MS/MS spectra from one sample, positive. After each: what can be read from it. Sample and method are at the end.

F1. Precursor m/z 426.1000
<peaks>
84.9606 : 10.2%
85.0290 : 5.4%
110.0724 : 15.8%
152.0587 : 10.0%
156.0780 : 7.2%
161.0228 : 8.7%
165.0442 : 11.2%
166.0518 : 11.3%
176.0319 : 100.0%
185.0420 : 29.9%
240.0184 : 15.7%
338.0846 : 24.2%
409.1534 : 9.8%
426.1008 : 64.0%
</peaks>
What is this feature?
Ion C16H21NNaO11+, likely [M+Na]+ of C16H21NO11; structure open. Estimated probability 0.74. Observed at 2.5 min.
Annotated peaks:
  m/z 426.1008 C16H21NNaO11+ precursor
  m/z 338.0846 C13H17NNaO8+ (C3H4O3 lost)
  m/z 185.0420 C6H10NaO5+
  m/z 176.0319 C7H7NNaO3+
  m/z 161.0228 C9H5O3+
  m/z 156.0780 C9H11NNa+
  m/z 85.0290 C4H5O2+

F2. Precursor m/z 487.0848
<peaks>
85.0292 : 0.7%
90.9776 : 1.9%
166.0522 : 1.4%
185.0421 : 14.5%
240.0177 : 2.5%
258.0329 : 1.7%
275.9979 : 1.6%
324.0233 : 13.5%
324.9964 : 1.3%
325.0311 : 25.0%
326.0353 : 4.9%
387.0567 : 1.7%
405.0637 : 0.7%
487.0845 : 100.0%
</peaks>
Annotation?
[M+Na]+ of C21H20O12; a weak lead is Hyperoside, O=c1c(OC2OC(CO)C(O)C(O)C2O)c(-c2ccc(O)c(O)c2)oc2cc(O)cc(O)c12 or something close to it. Estimated probability 0.62. Observed at 2.6 min.
Annotated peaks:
  m/z 487.0845 C21H20NaO12+ precursor
  m/z 387.0567 C15H15O12+
  m/z 325.0311 C15H10NaO7+
  m/z 324.0233 C15H9NaO7+•
  m/z 185.0421 C6H10NaO5+
Candidates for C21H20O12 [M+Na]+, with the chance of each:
  Hyperoside, O=c1c(OC2OC(CO)C(O)C(O)C2O)c(-c2ccc(O)c(O)c2)oc2cc(O)cc(O)c12 (62%)
  Isoquercitroside, O=c1c(OC2OC(C(O)CO)C(O)C2O)c(-c2ccc(O)c(O)c2)oc2cc(O)cc(O)c12 (8%)
  none of these (30%)

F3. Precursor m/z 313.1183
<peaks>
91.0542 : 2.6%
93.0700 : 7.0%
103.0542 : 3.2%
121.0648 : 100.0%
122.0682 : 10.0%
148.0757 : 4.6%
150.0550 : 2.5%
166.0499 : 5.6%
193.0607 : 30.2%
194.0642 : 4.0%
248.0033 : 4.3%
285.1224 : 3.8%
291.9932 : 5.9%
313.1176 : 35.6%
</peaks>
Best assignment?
Ion C17H17N2O4+, likely [M+H]+ of C17H16N2O4; structure open. This scan alone may not settle the call. Estimated probability 0.82. Observed at 2.6 min.
Annotated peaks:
  m/z 313.1176 C17H17N2O4+ precursor
  m/z 193.0607 C9H9N2O3+
  m/z 166.0499 C8H8NO3+
  m/z 148.0757 C9H10NO+
  m/z 121.0648 C8H9O+
  m/z 93.0700 C7H9+
Candidates, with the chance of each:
  O=C1COc2cc(C(=O)NC3CCCc4occc43)ccc2N1 as [M+H]+ (9%)
  Miraxanthin-III, O=C(O)C1=CC(=CC=NCCc2ccc(O)cc2)CC(C(=O)O)N1 as [M+H-H2O]+ (4%)
  O=C(C=Cc1ccc([N+](=O)[O-])cc1)NCCc1ccc(O)cc1 as [M+H]+ (3%)
  none of these (84%)

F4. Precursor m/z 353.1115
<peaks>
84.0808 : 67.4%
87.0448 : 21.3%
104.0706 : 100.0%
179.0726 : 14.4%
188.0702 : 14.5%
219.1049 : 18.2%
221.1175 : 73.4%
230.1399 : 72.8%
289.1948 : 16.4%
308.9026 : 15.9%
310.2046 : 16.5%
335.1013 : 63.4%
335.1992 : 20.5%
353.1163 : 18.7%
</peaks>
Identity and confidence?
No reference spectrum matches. No formula scored well. Precursor loses H2O to 335.1013. Low-mass fragments fit 104.0706 C4H10NO2+, 87.0448 C4H7O2+, 84.0808 C5H10N+. Observed at 2.6 min.

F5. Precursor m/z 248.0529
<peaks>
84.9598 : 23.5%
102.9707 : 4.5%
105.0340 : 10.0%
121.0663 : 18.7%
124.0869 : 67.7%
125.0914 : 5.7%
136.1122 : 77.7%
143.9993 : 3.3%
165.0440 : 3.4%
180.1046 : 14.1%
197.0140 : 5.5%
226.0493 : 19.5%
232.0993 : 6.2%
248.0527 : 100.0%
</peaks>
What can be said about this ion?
The ion is C10H11NNaO5+. Another ion of the same compound would help confirm this. Much of the strong signal is not assigned to this ion. Observed at 2.6 min.

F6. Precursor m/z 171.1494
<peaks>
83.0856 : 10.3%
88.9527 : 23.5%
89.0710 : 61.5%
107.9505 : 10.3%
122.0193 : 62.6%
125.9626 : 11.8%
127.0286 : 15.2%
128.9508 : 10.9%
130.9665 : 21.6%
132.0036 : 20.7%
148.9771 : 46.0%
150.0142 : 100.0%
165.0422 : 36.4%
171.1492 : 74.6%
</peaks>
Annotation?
Ion formula probably C9H19N2O+. The call may need more than this one scan. Much of the strong signal is not assigned to this ion. Observed at 2.6 min.

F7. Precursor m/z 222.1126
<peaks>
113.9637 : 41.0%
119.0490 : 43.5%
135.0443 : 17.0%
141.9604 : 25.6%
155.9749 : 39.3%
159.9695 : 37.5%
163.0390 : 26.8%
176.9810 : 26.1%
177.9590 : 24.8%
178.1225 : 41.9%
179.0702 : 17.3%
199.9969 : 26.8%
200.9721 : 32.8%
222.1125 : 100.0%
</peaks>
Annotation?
The ion is C12H16NO3+. Much of the strong signal is not assigned to this ion. Observed at 2.6 min.

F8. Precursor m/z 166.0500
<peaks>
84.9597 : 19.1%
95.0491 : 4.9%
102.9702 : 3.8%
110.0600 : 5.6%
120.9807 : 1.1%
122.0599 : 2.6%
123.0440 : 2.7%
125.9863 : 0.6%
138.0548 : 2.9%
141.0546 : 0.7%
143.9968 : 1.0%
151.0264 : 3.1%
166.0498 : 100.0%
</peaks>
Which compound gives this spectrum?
Reads as calcium adduct ion (CaC2H12N3O3+). Estimated probability 0.59. Observed at 2.6 min.

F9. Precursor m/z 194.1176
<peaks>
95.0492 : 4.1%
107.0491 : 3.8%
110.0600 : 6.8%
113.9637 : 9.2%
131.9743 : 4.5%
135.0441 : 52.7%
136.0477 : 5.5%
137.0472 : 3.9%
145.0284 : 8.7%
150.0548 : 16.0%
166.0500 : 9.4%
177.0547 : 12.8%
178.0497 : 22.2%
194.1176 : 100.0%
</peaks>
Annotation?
Ion C11H16NO2+, likely [M+H]+ of C11H15NO2; structure open. Estimated probability 0.72. Observed at 2.6 min.
Annotated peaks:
  m/z 194.1176 C11H16NO2+ precursor
  m/z 150.0548 C8H8NO2+ (C3H8 lost)
  m/z 135.0441 C8H7O2+ (C3H9N lost)
  m/z 110.0600 C6H8NO+ (C5H8O lost)
  m/z 107.0491 C7H7O+ (C4H9NO lost)
  m/z 95.0492 C6H7O+ (C5H9NO lost)

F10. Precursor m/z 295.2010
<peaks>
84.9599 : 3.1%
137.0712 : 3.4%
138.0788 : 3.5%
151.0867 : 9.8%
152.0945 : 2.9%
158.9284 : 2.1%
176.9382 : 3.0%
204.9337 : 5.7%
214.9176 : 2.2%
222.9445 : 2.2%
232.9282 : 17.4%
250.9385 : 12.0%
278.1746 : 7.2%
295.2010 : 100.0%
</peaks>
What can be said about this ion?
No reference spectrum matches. No formula scored well. Precursor loses NH3 to 278.1746. Low-mass fragments fit 137.0712 C7H9N2O+. Observed at 2.6 min.

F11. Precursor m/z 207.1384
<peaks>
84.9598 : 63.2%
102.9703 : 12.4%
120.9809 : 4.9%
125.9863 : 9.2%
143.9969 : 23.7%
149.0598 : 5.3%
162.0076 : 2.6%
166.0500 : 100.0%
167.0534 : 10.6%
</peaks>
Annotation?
The ion is C13H19O2+. This scan alone may not settle the call. Much of the strong signal is not assigned to this ion. Observed at 2.7 min.

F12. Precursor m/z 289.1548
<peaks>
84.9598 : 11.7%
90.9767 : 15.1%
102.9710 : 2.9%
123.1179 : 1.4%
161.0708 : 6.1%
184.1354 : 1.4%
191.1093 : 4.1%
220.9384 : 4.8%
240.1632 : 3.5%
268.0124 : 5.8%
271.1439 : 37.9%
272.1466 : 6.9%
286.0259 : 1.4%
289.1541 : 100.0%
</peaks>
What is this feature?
Ion formula probably C16H21N2O3+. This scan alone may not settle the call. Observed at 2.7 min.

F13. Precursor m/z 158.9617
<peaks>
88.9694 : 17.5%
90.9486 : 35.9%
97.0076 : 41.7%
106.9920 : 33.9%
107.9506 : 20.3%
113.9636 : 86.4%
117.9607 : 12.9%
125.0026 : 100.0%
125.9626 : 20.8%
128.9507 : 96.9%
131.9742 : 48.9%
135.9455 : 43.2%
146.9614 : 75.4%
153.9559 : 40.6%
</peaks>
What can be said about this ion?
Reads as inorganic or metal-containing ion. Estimated probability 0.80. Observed at 2.7 min.

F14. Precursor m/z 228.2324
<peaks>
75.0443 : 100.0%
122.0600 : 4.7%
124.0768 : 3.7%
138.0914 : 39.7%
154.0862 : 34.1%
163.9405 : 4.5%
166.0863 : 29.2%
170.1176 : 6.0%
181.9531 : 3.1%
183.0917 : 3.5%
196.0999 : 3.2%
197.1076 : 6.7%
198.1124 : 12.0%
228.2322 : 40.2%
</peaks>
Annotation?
Reads as inorganic or metal-containing ion. This scan alone may not settle the call. Estimated probability 0.78. Observed at 2.7 min.

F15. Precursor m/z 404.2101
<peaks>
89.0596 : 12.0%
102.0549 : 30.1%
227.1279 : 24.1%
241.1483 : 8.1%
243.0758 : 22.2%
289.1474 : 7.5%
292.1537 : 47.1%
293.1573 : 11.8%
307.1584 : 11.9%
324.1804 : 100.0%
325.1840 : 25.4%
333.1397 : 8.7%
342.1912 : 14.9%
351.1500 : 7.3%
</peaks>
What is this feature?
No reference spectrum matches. Candidate ion formulas, none certain: C19H34NO6S+ (score 0.70, explains 91%). If C19H34NO6S+: assigned ions: 342.1912 C17H28NO6+, 324.1804 C17H26NO5+, 307.1584 C14H27O5S+, 292.1537 C16H22NO4+, 289.1474 C14H25O4S+, 227.1279 C12H19O4+, 102.0549 C4H8NO2+, 89.0596 C4H9O2+. Observed at 2.7 min.

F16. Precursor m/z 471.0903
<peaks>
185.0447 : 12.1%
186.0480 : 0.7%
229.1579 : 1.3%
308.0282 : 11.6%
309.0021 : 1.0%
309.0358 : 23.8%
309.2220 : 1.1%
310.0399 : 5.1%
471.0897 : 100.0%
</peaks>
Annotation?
[M+Na]+ of C21H20O11; probably Kaempferol-3-O-glucoside, O=c1c(OC2OC(CO)C(O)C(O)C2O)c(-c2ccc(O)cc2)oc2cc(O)cc(O)c12 or a near isomer. Likely class: Flavonoids. Estimated probability 0.82. Observed at 2.7 min.
Annotated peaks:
  m/z 471.0897 C21H20NaO11+ precursor
  m/z 309.0358 C15H10NaO6+
  m/z 308.0282 C15H9NaO6+•
  m/z 185.0447 C8H9O5+
Candidates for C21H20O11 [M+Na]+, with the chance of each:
  Kaempferol-3-O-glucoside, O=c1c(OC2OC(CO)C(O)C(O)C2O)c(-c2ccc(O)cc2)oc2cc(O)cc(O)c12 (82%)
  kaempferol 3-O-glucofuranoside, O=c1c(OC2OC(C(O)CO)C(O)C2O)c(-c2ccc(O)cc2)oc2cc(O)cc(O)c12 (4%)
  none of these (14%)

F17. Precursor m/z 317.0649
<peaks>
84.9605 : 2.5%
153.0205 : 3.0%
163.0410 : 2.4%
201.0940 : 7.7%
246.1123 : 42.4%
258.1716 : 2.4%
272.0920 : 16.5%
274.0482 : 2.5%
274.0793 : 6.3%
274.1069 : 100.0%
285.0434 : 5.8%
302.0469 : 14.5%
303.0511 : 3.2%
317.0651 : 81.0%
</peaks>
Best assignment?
The ion is C16H13O7+. This scan alone may not settle the call. Much of the strong signal is not assigned to this ion. Observed at 2.8 min.

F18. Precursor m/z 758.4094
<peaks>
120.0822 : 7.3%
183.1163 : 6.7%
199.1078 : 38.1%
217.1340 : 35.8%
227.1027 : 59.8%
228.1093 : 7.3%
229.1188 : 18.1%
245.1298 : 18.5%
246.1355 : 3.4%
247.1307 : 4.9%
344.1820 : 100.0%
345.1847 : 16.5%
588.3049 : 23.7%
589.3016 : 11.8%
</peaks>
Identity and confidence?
Ion C37H56N7O10+, likely [M+H]+ of C37H55N7O10; structure open. Likely class: Carboxylic acids and derivatives. Estimated probability 0.86. Observed at 2.8 min.
Annotated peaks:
  m/z 247.1307 C11H15N6O+
  m/z 245.1298 C14H17N2O2+
  m/z 228.1093 C8H14N5O3+
  m/z 227.1027 C10H15N2O4+
  m/z 217.1340 C13H17N2O+
  m/z 199.1078 C9H15N2O3+
  m/z 183.1163 C14H15+
Candidates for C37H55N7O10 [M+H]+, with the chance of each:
  CC(NC(=O)C(N)C(C)C)C(=O)N1CCCC1C(=O)NC(Cc1ccccc1)C(=O)N1CCCC1C(=O)NC(CCC(=O)O)C(=O)NC(C(=O)O)C(C)C (in silico) (22%)
  none of these (78%)

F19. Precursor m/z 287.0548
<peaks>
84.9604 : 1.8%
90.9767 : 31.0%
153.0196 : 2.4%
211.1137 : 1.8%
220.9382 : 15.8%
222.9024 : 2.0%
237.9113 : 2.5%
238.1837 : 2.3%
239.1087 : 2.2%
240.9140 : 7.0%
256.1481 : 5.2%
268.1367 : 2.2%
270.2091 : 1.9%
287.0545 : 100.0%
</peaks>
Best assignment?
The ion is C15H11O6+. This scan alone may not settle the call. Observed at 2.8 min.

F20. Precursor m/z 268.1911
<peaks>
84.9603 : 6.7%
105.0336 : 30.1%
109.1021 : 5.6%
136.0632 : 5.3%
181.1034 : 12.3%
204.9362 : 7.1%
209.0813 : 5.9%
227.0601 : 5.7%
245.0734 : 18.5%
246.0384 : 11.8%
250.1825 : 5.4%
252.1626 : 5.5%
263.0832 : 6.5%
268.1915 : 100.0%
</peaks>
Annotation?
Ion formula probably C15H26NO3+. Observed at 2.8 min.

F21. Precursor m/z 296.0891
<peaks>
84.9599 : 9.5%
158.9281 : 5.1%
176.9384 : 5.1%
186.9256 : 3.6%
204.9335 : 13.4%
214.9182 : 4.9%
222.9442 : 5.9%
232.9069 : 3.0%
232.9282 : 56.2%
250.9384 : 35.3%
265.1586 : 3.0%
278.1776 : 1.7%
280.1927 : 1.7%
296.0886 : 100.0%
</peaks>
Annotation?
The ion is C15H15NNaO4+. Another ion of the same compound would help confirm this. Much of the strong signal is not assigned to this ion. Observed at 2.8 min.

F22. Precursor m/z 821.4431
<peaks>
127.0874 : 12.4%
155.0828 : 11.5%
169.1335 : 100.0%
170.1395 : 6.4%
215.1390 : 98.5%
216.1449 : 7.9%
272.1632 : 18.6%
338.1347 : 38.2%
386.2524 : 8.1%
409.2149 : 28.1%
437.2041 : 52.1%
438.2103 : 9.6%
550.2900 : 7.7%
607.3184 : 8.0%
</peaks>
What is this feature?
Ion C38H61N8O12+, likely [M+H]+ of C38H60N8O12; structure open. Likely class: Polypeptides. Estimated probability 0.90. Observed at 2.8 min.
Annotated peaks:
  m/z 215.1390 C10H19N2O3+
  m/z 169.1335 C9H17N2O+
  m/z 127.0874 C6H11N2O+
Candidates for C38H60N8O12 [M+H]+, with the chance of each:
  CC(C)CC(NC(=O)C(NC(=O)C1CCCN1C(=O)C(CCC(=O)O)NC(=O)C1CCC(=O)N1)C(C)C)C(=O)NCC(=O)N1CCCC1C(=O)NC(C(=O)O)C(C)C (in silico) (17%)
  none of these (83%)

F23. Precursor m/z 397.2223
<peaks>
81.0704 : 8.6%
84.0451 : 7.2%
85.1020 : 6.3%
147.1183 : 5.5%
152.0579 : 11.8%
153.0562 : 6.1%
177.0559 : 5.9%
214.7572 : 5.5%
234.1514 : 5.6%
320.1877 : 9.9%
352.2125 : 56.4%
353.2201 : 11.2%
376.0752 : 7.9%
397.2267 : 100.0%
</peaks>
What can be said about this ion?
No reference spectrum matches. No formula scored well. Low-mass fragments fit 85.1020 C6H13+, 84.0451 C4H6NO+, 81.0704 C6H9+. Observed at 2.8 min.

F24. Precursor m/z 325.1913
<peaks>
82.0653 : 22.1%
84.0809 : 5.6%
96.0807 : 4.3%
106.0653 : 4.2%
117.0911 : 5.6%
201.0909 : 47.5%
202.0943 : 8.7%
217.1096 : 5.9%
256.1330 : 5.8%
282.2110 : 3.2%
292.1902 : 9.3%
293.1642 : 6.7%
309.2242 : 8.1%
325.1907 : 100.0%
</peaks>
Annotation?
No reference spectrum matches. Candidate ion formulas, none certain: C20H25N2O2+ (score 0.67, explains 69%). If C20H25N2O2+: main product ions: 293.1642 C19H21N2O+, 256.1330 C16H18NO2+, 201.0909 C13H13O2+, 117.0911 C6H13O2+, 106.0653 C7H8N+, 96.0807 C6H10N+, 84.0809 C5H10N+, 82.0653 C5H8N+. Precursor loses CH4O to 293.1642. Observed at 2.8 min.

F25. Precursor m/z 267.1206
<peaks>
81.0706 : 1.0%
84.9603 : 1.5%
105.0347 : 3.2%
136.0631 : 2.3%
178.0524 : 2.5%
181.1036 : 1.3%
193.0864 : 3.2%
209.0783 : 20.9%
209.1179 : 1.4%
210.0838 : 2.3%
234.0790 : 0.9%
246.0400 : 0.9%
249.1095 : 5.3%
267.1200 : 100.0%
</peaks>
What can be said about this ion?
Ion C12H20NaO5+, likely [M+Na]+ of C12H20O5; structure open. Estimated probability 0.89. Observed at 2.8 min.
Annotated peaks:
  m/z 267.1200 C12H20NaO5+ precursor
  m/z 249.1095 C12H18NaO4+ (H2O lost)
  m/z 209.1179 C12H17O3+ (H3NaO2 lost)
  m/z 209.0783 C9H14NaO4+ (C3H6O lost)
  m/z 193.0864 C11H13O3+ (CH7NaO2 lost)
  m/z 81.0706 C6H9+

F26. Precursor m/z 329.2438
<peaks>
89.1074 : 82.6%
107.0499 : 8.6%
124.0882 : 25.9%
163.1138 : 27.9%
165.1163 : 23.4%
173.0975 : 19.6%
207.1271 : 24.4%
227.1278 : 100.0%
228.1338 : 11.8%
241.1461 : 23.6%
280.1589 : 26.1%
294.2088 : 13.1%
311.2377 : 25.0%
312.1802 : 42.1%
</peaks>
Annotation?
Ion C17H33N2O4+, likely [M+H]+ of C17H32N2O4; structure open. Observed at 2.8 min.

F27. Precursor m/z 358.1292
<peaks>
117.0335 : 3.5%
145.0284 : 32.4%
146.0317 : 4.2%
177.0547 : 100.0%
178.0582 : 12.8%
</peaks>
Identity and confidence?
Ion formula probably C19H20NO6+. Estimated probability 0.83. Observed at 2.8 min.
Annotated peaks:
  m/z 177.0547 C10H9O3+
  m/z 145.0284 C9H5O2+

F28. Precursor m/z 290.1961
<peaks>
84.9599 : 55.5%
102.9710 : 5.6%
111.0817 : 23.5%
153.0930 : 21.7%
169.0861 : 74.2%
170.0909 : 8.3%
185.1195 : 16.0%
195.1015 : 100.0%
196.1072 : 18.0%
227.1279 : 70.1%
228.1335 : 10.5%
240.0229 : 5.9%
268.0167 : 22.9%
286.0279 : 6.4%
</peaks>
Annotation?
Ion C14H28NO5+, likely [M+NH4]+ of C14H24O5; structure open. Observed at 2.8 min.

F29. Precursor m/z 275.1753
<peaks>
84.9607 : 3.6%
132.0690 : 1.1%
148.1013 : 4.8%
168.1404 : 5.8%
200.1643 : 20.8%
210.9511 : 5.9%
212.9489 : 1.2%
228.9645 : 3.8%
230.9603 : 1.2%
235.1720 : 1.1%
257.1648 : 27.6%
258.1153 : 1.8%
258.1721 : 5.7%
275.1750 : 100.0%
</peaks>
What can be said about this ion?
The ion is C16H23N2O2+. Observed at 2.9 min.

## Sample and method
Species: Zea mays with Bacillus subtilis
Instrument: Q-Exactive
Study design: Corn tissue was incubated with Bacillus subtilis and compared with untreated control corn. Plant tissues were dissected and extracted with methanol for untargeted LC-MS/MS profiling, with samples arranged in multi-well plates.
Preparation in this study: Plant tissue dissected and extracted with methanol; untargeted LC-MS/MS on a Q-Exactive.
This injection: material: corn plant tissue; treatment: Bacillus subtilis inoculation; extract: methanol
Project: Corn-Bacillus Interaction V
